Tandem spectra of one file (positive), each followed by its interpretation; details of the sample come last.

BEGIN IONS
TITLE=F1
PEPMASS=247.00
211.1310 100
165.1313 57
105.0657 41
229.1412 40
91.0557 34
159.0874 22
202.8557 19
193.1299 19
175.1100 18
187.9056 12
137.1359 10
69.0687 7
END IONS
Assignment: Reads as inorganic or metal-containing ion. This scan alone may not settle the call. Observed at 7.4 min.

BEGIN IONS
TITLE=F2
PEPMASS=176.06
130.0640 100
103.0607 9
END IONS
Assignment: Reads as inorganic or metal-containing ion. This scan alone may not settle the call. Observed at 7.4 min.

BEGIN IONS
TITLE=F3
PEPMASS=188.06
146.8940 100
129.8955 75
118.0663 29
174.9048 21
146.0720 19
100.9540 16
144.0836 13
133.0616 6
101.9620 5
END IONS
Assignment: Reads as inorganic or metal-containing ion. Observed at 7.4 min.

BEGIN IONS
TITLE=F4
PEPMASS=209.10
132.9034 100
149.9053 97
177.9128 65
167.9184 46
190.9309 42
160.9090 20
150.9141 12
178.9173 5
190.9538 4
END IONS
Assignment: Reads as inorganic or metal-containing ion. Observed at 7.4 min.

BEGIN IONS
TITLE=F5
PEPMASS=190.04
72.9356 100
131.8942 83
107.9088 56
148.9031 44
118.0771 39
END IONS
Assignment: Reads as inorganic or metal-containing ion. This scan alone may not settle the call. Observed at 7.4 min.

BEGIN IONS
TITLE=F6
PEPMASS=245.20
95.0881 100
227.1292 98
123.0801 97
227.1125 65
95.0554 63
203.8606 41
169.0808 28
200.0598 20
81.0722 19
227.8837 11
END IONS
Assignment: Reads as inorganic or metal-containing ion. This scan alone may not settle the call. Observed at 7.4 min.

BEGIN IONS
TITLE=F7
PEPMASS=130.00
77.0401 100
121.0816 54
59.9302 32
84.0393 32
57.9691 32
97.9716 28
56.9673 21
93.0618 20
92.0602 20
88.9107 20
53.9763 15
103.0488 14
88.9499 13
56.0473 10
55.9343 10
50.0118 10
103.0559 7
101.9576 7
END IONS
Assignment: Reads as inorganic or metal-containing ion. This scan alone may not settle the call. Observed at 7.4 min.

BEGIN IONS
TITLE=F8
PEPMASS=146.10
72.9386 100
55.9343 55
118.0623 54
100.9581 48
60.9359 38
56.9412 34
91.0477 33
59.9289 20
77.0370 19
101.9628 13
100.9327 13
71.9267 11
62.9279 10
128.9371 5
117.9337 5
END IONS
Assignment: Reads as inorganic or metal-containing ion. Observed at 7.4 min.

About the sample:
Organism or sample type: Mus musculus
Mass spectrometer: ABI Sciex 5600 TripleTOF
Sample: material: serum; treatment: none (chow diet); genotype: wild type; chromatography: Reversed phase; ACQUITY UPLC BEH C18 (100 x 2.1mm,1.7um)
Dataset: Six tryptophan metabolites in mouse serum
